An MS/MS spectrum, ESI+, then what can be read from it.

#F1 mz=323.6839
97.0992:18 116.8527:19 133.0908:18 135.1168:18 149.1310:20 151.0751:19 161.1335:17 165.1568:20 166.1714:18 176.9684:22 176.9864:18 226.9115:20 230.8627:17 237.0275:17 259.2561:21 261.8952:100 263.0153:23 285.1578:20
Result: Not annotated. tR 454 s.

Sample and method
Organism: Homo sapiens
Instrument: maXis
This injection: extract: ethanol extraction; recent antibiotic use: <6 months; material: stool
Dataset: CMI - UVA Fecal Metabolomics 10.11.2018
Keywords: CMI, GNPS, Fecal, Metabolomics
